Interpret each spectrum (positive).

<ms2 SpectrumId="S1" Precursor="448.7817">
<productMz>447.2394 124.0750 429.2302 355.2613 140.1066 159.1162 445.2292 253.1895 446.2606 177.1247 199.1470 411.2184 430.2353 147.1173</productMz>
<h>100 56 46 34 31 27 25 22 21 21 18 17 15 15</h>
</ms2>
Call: Fragments with one fitting formula: 159.1162 C12H15+, 147.1173 C11H15+. tR 301 s.

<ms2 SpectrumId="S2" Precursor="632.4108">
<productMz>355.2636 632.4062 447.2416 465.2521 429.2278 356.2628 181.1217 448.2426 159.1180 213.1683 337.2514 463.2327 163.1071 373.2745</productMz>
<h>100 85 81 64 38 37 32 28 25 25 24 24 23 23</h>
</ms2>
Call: Fragments with one fitting formula: 163.1071 C6H15N2O3+. tR 302 s.

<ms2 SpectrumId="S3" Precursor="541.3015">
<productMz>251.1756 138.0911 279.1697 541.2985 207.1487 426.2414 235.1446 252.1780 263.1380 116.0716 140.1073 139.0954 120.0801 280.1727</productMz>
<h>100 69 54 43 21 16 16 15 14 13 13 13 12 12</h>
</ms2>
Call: C29H41N4O6+; most likely C29H40N4O6 as [M+H]+. No structure assigned. tR 302 s.
Peaks: m/z 120.0801 C8H10N+; m/z 138.0911 C8H12NO+; m/z 140.1073 C8H14NO+; m/z 207.1487 C12H19N2O+; m/z 235.1446 C13H19N2O2+; m/z 251.1756 C14H23N2O2+; m/z 263.1380 C14H19N2O3+; m/z 279.1697 C15H23N2O3+; m/z 541.2985 precursor

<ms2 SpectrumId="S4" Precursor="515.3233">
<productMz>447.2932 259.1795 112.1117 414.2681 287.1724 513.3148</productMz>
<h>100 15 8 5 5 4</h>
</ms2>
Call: C28H43N4O5+; most likely C28H42N4O5 as [M+H]+. No structure assigned. Likely class: Carboxylic acids and derivatives. tR 303 s.
Peaks: m/z 112.1117 C7H14N+; m/z 259.1795 C16H23N2O+; m/z 447.2932 C24H39N4O4+

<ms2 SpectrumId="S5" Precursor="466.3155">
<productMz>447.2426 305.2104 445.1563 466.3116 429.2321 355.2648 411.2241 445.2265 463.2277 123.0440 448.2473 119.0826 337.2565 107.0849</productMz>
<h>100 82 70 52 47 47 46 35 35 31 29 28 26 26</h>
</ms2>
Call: Best ion formula, uncertain: C26H44NO6+. Some main peaks are unassigned, so the spectrum may be mixed. tR 303 s.

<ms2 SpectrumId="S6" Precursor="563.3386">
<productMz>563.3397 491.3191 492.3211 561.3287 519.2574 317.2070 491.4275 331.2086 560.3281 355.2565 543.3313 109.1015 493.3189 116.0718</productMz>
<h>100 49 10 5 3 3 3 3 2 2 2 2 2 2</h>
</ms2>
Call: Best ion formula, uncertain: C27H48N4NaO7+. A better scan would help confirm this. tR 304 s.
Peaks: m/z 109.1015 C8H13+; m/z 563.3397 precursor

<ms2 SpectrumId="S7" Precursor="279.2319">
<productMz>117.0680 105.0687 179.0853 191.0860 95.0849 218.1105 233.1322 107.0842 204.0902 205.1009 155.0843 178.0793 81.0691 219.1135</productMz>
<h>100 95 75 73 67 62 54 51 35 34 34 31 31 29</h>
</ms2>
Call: Ion formula C18H31O2+; adduct and structure open. A better scan would help confirm this. Some main peaks are unassigned, so the spectrum may be mixed. tR 306 s.

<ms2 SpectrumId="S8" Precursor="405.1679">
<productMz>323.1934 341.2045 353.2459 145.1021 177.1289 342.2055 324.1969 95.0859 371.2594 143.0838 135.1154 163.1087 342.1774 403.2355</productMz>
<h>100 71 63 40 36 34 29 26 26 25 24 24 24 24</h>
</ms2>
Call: Fragments with one fitting formula: 95.0859 C7H11+. tR 306 s.

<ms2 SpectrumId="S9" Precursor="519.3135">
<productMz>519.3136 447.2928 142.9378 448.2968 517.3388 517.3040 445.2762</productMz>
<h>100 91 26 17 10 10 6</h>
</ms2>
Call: C24H48NaO10+; most likely C24H48O10 as [M+Na]+. No structure assigned. Likely class: Carboxylic acids and derivatives. A better scan would help confirm this. tR 309 s.
Ranked candidates for C24H48O10 [M+Na]+: 0.16 CC(O)COC(C)COC(C)COC(C)COC(C)COC(C)COC(C)COCCC(=O)O; 0.03 CC(O)COC(C)COC(C)COC(C)COC(C)COC(C)COC(C)COC(C)C(=O)O (in silico); 0.81 not listed

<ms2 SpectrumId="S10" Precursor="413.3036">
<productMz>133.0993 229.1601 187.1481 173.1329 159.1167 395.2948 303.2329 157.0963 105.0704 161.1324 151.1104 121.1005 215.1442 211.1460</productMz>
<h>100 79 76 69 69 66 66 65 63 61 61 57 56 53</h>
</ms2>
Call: Best ion formula, uncertain: C27H41O3+. tR 310 s.

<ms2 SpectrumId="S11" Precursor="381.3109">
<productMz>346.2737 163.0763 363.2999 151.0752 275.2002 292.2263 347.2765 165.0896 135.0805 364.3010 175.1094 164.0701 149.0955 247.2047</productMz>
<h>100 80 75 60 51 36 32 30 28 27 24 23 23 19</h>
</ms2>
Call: Best ion formula, uncertain: C22H41N2O3+. tR 310 s.
Peaks: m/z 135.0805 C9H11O+; m/z 149.0955 C10H13O+; m/z 151.0752 C9H11O2+; m/z 164.0701 C9H10NO2+; m/z 165.0896 C10H13O2+; m/z 247.2047 C17H27O+; m/z 292.2263 C18H30NO2+; m/z 346.2737 C22H36NO2+; m/z 363.2999 C22H39N2O2+

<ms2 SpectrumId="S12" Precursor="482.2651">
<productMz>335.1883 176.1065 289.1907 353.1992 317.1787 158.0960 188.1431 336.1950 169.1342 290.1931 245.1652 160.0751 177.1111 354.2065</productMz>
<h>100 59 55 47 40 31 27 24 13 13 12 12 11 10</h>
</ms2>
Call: Fragments with one fitting formula: 169.1342 C9H17N2O+, 158.0960 C11H12N+. Formula candidates: C27H36N3O5+ 0.15. tR 311 s.

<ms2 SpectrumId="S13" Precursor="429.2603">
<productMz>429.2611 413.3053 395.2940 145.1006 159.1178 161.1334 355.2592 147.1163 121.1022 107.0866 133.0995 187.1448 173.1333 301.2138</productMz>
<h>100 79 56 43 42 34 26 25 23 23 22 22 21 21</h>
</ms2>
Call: Ion formula C24H38NaO5+; adduct and structure open. Likely class: Steroids and steroid derivatives. A better scan would help confirm this. tR 314 s.
Peaks: m/z 145.1006 C11H13+; m/z 147.1163 C11H15+; m/z 355.2592 C22H36NaO2+

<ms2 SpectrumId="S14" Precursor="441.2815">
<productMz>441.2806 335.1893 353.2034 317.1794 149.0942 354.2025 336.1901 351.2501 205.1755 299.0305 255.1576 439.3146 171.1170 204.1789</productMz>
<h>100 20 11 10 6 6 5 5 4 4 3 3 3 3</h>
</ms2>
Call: Fragments with one fitting formula: 171.1170 C13H15+. tR 315 s.

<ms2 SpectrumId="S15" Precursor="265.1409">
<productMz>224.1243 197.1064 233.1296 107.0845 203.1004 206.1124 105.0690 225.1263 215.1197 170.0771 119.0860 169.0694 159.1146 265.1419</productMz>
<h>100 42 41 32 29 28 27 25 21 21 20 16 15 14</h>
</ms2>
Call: Fragments with one fitting formula: 105.0690 C8H9+. tR 315 s.

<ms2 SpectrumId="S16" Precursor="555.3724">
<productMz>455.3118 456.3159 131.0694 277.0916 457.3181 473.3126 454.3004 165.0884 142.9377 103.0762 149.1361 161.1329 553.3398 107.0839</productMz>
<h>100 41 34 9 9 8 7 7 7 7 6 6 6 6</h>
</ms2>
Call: Fragments with one fitting formula: 161.1329 C12H17+, 103.0762 C5H11O2+. tR 319 s.

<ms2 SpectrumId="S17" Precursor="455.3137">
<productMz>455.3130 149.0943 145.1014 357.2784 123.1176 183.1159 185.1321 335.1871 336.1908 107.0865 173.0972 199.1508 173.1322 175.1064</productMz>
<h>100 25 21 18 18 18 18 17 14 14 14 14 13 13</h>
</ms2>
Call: Best ion formula, uncertain: C29H43O4+. This spectrum alone may not be enough to confirm it. tR 321 s.

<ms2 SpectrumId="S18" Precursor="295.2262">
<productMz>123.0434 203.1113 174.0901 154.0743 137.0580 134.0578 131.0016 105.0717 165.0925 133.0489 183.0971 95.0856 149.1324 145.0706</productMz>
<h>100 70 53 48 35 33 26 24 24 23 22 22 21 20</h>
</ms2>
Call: Best ion formula, uncertain: C18H31O3+. Some main peaks are unassigned, so the spectrum may be mixed. tR 322 s.

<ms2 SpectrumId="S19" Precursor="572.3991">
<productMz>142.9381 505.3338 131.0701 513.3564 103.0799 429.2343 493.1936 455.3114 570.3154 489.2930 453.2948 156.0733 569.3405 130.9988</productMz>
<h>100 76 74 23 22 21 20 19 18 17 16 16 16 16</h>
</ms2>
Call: Best ion formula, uncertain: C40H50N3+. This ion alone may not settle the call. Some main peaks are unassigned, so the spectrum may be mixed. tR 322 s.

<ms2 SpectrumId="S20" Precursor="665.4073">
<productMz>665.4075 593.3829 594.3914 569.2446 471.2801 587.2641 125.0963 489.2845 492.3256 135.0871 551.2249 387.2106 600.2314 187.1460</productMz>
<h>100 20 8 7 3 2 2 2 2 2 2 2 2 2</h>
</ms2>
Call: Fragments with one fitting formula: 125.0963 C8H13O+. tR 323 s.

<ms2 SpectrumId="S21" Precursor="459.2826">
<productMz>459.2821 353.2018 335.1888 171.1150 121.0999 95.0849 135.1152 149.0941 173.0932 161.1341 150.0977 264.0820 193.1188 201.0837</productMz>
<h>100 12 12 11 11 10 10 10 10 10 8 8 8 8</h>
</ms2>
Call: Best ion formula, uncertain: C24H40N2NaO5+. This ion alone may not settle the call. tR 324 s.
Peaks: m/z 95.0849 C7H11+; m/z 121.0999 C9H13+; m/z 149.0941 C8H14NaO+; m/z 173.0932 C10H14NaO+; m/z 201.0837 C6H14N2NaO4+; m/z 264.0820 C11H15NNaO5+; m/z 353.2018 C16H30N2NaO5+; m/z 459.2821 precursor

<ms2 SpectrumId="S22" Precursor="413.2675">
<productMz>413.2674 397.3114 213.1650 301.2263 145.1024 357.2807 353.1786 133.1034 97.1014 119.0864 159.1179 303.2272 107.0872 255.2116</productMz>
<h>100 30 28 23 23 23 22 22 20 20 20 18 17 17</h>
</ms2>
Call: Best ion formula, uncertain: C24H38NaO4+. A better scan would help confirm this. tR 327 s.

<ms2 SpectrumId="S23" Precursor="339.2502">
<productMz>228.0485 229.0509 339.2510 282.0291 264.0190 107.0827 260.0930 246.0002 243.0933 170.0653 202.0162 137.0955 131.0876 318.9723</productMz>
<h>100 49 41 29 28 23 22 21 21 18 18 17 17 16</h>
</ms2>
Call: Best ion formula, uncertain: C20H35O4+. A better scan would help confirm this. Some main peaks are unassigned, so the spectrum may be mixed. tR 329 s.

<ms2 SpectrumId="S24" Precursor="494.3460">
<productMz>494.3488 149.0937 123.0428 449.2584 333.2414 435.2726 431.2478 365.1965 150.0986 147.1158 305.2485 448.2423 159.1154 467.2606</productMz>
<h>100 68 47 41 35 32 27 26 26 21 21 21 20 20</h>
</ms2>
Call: Best ion formula, uncertain: C28H48NO6+. A better scan would help confirm this. tR 330 s.

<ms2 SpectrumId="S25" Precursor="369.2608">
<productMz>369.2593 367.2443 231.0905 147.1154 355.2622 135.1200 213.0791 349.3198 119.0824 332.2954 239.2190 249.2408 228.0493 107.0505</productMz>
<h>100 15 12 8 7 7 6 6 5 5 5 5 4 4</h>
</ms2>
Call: Unknown. tR 331 s.

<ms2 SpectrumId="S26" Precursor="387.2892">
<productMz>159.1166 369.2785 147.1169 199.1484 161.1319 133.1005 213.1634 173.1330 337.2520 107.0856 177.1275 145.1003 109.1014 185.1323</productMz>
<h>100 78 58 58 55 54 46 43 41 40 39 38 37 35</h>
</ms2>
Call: Likely COC(=O)CCC(C)C1CCC2C3C(O)C(O)C4CC(O)CCC4(C)C3CCC12C or a close isomer (C25H42O5, [M+H-2H2O]+). Likely class: Steroids and steroid derivatives. tR 334 s.
Ranked candidates for C25H42O5 [M+H-2H2O]+: 0.19 COC(=O)CCC(C)C1CCC2C3C(O)C(O)C4CC(O)CCC4(C)C3CCC12C; 0.09 COC(=O)CCC(C)C1CCC2C3C(O)CC4(O)CC(O)CCC4(C)C3CCC12C; 0.72 not listed
Peaks: m/z 107.0856 C8H11+; m/z 109.1014 C8H13+; m/z 133.1005 C10H13+; m/z 145.1003 C11H13+; m/z 147.1169 C11H15+; m/z 159.1166 C12H15+; m/z 161.1319 C12H17+; m/z 173.1330 C13H17+; m/z 177.1275 C12H17O+; m/z 185.1323 C14H17+; m/z 199.1484 C15H19+; m/z 213.1634 C16H21+; m/z 337.2520 C24H33O+; m/z 369.2785 C25H37O2+

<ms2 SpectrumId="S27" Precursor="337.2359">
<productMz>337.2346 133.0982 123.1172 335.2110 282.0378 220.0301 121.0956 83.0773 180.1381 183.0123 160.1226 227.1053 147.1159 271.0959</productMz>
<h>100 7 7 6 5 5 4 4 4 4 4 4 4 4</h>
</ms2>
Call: Best ion formula, uncertain: C20H33O4+. tR 339 s.

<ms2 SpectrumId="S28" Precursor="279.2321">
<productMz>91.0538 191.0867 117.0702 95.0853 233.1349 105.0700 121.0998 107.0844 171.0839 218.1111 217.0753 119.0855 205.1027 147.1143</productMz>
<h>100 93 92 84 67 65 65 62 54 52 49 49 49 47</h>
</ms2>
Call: Ion formula C18H31O2+; adduct and structure open. Some main peaks are unassigned, so the spectrum may be mixed. tR 340 s.

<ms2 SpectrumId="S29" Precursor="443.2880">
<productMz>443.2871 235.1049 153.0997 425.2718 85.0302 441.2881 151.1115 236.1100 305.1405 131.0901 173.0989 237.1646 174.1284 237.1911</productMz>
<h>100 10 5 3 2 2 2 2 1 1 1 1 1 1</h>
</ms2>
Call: Best ion formula, uncertain: C24H40N2NaO4+. A better scan would help confirm this. tR 341 s.
Peaks: m/z 151.1115 C10H15O+; m/z 153.0997 C6H14N2NaO+; m/z 174.1284 C12H16N+; m/z 235.1049 C10H16N2NaO3+; m/z 237.1646 C18H21+; m/z 443.2871 precursor

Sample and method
Sample origin: Mus musculus
MS platform: maXis
Treatment: 6SL in drinking water
Method: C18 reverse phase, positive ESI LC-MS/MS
Time: day of treatment: d3
Material: feces
Treatment stage: Treatment
Keywords: Metabolomics
